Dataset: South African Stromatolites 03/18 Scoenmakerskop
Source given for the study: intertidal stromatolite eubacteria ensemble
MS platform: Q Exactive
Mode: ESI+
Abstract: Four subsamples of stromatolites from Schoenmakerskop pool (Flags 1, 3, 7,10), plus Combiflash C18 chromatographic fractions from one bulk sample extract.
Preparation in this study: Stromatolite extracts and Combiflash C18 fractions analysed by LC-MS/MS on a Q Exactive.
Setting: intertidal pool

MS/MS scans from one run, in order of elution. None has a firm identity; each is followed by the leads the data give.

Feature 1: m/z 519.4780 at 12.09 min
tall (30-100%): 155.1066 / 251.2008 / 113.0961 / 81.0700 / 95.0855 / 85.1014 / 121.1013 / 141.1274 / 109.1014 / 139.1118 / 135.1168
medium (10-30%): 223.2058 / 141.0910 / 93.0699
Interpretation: Formula candidates: C34H63O3+ (score 0.89, explains 100%). The first would be C34H62O3 as [M+H]+. Under C34H63O3+: fragment formulas: 251.2008 C16H27O2+, 223.2058 C15H27O+, 155.1066 C9H15O2+, 141.1274 C9H17O+, 141.0910 C8H13O2+, 139.1118 C9H15O+, 135.1168 C10H15+, 113.0961 C7H13O+, 109.1014 C8H13+, 95.0855 C7H11+, 93.0699 C7H9+, 85.1014 C6H13+, 81.0700 C6H9+. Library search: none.

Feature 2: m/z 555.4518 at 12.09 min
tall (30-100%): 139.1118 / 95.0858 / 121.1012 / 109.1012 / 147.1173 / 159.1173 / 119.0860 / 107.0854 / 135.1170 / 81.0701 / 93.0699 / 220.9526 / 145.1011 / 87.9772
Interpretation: Low-mass fragments fit 159.1173 C12H15+, 147.1173 C11H15+, 145.1011 C11H13+, 139.1118 C9H15O+, 135.1170 C10H15+, 119.0860 C9H11+, 109.1012 C8H13+, 107.0854 C8H11+, 95.0858 C7H11+, 93.0699 C7H9+, 81.0701 C6H9+. Formula candidates: C35H59N2O3+ (score 0.38, explains 91%). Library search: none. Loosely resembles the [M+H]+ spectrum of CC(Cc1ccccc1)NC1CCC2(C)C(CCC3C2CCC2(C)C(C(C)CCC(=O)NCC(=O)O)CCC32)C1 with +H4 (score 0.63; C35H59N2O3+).

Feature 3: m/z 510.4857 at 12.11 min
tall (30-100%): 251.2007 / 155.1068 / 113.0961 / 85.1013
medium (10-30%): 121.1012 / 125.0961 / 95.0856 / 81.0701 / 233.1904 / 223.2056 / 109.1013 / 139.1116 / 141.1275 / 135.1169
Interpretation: Low-mass fragments fit 155.1068 C9H15O2+, 141.1275 C9H17O+, 135.1169 C10H15+, 125.0961 C8H13O+, 113.0961 C7H13O+, 109.1013 C8H13+, 95.0856 C7H11+, 85.1013 C6H13+, 81.0701 C6H9+. Formula: undetermined. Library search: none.

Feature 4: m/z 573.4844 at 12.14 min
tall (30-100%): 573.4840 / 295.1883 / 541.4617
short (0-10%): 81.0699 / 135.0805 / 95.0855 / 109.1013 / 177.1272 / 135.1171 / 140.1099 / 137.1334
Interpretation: Low-mass fragments fit 135.1171 C10H15+, 135.0805 C9H11O+, 109.1013 C8H13+, 95.0855 C7H11+, 81.0699 C6H9+. Formula: undetermined. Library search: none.

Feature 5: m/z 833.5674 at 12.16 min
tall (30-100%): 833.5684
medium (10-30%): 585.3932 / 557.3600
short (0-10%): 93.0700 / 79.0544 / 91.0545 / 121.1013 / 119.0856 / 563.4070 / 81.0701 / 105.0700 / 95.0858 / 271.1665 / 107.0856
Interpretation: Low-mass fragments fit 119.0856 C9H11+, 107.0856 C8H11+, 105.0700 C8H9+, 95.0858 C7H11+, 93.0700 C7H9+, 91.0545 C7H7+, 81.0701 C6H9+, 79.0544 C6H7+. Often a marker: 91.0545 (benzyl or tropylium); isomers are possible. Formula: undetermined. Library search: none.

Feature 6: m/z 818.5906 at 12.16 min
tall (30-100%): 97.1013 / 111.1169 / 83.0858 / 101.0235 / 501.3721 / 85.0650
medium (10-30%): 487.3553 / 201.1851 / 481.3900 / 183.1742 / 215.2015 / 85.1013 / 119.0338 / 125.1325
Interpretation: Low-mass fragments fit 125.1325 C9H17+, 111.1169 C8H15+, 101.0235 C4H5O3+, 97.1013 C7H13+, 85.1013 C6H13+, 85.0650 C5H9O+, 83.0858 C6H11+. Formula: undetermined. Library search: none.

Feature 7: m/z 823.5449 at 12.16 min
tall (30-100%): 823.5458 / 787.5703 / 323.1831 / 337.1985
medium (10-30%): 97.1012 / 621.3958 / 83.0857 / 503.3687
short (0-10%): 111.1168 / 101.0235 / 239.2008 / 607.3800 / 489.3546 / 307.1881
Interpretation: Losses from the precursor: HCl to 787.5703. Low-mass fragments fit 111.1168 C8H15+, 101.0235 C4H5O3+, 97.1012 C7H13+, 83.0857 C6H11+. Formula: undetermined. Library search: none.

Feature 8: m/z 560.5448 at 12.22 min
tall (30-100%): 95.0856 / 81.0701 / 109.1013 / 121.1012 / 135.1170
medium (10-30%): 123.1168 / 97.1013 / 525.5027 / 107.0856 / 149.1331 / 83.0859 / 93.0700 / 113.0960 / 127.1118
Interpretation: Low-mass fragments fit 149.1331 C11H17+, 135.1170 C10H15+, 127.1118 C8H15O+, 123.1168 C9H15+, 109.1013 C8H13+, 107.0856 C8H11+, 97.1013 C7H13+, 95.0856 C7H11+, 93.0700 C7H9+, 83.0859 C6H11+, 81.0701 C6H9+. Formula: undetermined. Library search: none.
